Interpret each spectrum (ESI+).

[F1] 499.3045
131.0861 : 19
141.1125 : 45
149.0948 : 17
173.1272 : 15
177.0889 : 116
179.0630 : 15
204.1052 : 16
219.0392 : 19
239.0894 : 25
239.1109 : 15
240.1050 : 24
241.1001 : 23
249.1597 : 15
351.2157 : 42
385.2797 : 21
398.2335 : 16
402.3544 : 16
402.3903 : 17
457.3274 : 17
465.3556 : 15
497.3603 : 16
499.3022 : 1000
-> C28H44NaO6+; most likely C28H44O6 as [M+Na]+. No structure assigned. This ion alone may not settle the call. Retention 8.3 min.

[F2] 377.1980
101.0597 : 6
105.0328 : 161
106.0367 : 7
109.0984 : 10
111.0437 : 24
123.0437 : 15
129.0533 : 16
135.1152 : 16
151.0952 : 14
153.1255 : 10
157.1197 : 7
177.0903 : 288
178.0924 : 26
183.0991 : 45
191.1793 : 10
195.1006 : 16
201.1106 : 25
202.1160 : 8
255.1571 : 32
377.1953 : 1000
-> Best ion formula, uncertain: C25H26N2Na+. This ion alone may not settle the call. Retention 5.3 min.

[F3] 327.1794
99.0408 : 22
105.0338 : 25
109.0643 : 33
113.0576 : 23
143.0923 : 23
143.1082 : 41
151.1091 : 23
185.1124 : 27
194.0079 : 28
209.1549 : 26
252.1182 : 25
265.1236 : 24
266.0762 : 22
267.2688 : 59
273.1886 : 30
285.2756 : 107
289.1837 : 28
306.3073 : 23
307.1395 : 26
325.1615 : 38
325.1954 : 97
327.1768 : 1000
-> The ion is C15H28NaO6+. This ion alone may not settle the call. Retention 3.6 min.

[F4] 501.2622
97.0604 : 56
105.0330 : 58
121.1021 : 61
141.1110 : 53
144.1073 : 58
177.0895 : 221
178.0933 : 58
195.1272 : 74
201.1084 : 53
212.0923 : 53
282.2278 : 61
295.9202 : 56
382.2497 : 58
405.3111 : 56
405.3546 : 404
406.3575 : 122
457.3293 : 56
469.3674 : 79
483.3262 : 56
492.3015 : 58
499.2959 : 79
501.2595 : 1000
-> Best ion formula, uncertain: C27H42KO6+. This ion alone may not settle the call. Retention 8.1 min.

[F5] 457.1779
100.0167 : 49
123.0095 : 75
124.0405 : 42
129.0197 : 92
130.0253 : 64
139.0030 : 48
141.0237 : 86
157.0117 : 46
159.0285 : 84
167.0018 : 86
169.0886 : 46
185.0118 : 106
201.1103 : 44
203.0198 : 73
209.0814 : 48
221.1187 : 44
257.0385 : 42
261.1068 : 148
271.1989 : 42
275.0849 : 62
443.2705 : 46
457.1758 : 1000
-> Best ion formula, uncertain: C20H34KO9+. This ion alone may not settle the call. Retention 4.2 min.

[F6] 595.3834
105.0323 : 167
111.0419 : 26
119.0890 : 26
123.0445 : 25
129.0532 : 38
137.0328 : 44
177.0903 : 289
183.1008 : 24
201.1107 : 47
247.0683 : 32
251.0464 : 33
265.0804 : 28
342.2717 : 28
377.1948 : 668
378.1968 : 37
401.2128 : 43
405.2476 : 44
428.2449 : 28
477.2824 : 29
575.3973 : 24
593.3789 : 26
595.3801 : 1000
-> C31H56NaO9+; most likely C31H56O9 as [M+Na]+. No structure assigned. This ion alone may not settle the call. Retention 7.5 min.

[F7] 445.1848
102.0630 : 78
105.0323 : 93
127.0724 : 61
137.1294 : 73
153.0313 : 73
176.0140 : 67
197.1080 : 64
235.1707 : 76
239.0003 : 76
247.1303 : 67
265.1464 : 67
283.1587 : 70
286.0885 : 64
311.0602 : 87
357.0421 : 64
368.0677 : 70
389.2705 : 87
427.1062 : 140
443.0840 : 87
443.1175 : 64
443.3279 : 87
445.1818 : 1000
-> Best ion formula, uncertain: C22H30NaO8+. This ion alone may not settle the call. Retention 5.9 min.

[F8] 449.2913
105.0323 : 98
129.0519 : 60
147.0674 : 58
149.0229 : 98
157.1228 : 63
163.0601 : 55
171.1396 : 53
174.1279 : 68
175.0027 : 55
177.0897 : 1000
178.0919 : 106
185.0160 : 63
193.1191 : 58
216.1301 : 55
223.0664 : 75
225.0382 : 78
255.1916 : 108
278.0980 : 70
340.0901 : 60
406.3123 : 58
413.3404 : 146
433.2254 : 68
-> Best ion formula, uncertain: C26H41O6+. This ion alone may not settle the call. Retention 7.9 min.

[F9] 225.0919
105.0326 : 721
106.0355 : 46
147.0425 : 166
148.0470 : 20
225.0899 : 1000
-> Fragments: 147.0425 C9H7O2+, 105.0326 C7H5O+. Likely Dibenzoylmethane, O=C(CC(=O)c1ccccc1)c1ccccc1 (C15H12O2, [M+H]+). Retention 6.1 min.
Possible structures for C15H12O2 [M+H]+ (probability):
- Dibenzoylmethane, O=C(CC(=O)c1ccccc1)c1ccccc1: 0.75
- none of these: 0.25

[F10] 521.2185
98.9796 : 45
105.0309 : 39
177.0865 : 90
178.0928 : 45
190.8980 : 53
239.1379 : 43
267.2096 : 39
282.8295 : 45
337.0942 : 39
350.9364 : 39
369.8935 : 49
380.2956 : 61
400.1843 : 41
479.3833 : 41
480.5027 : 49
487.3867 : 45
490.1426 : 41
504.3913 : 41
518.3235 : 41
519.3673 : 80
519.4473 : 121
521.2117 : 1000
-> Best ion formula, uncertain: C28H34NaO8+. This ion alone may not settle the call. Retention 9.6 min.

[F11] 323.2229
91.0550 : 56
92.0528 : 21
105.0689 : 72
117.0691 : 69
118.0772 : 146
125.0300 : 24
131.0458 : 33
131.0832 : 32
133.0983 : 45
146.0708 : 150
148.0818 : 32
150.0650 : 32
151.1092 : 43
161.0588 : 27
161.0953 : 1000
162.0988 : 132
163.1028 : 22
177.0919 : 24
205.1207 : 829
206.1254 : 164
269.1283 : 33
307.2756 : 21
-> C19H31O4+; most likely C19H30O4 as [M+H]+. No structure assigned. Retention 6.7 min.
Possible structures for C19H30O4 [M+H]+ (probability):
- CCCCOCCOCCOC(=O)c1ccc(C(C)(C)C)cc1 (in silico): 0.21
- none of these: 0.79

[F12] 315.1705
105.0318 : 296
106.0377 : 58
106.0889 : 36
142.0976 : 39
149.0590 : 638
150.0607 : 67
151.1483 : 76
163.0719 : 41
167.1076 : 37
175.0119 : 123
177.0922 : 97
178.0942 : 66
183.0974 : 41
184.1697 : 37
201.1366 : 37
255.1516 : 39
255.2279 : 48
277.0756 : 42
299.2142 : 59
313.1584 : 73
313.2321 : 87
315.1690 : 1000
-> Best ion formula, uncertain: C18H23N2O3+. Retention 5.9 min.

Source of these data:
Sample origin: Homo sapiens
MS platform: maXis
Sample: material: skin swab
Data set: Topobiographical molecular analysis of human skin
